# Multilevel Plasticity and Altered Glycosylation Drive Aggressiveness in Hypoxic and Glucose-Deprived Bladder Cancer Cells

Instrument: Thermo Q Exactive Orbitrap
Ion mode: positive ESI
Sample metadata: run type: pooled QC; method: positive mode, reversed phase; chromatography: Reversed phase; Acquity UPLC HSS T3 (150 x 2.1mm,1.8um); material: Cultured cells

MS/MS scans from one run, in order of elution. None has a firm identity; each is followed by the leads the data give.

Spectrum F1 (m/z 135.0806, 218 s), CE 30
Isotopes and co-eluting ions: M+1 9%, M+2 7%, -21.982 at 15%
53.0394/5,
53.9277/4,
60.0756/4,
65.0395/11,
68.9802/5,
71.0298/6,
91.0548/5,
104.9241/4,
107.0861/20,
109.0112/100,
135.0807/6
Ion formula C9H11O+; adduct and structure open. Some main peaks are unassigned, so the spectrum may be mixed.

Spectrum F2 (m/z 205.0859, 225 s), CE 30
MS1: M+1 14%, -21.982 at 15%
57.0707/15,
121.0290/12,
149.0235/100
[M+H-H2O]+ of C12H14O4; probably Monobutyl phthalate, CCCCOC(=O)c1ccccc1C(=O)O or a near isomer.
Annotated peaks: 57.0707 = C4H9+; 121.0290 = C7H5O2+; 149.0235 = C8H5O3+
Candidates for C12H14O4 [M+H-H2O]+, with the chance of each: 0.48 Monobutyl phthalate, CCCCOC(=O)c1ccccc1C(=O)O; 0.52 not listed

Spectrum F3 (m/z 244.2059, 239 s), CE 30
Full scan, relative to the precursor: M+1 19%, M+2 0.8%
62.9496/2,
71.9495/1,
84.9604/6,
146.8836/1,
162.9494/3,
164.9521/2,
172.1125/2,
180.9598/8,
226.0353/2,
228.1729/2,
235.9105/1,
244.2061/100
Ion formula probably C17H26N+.
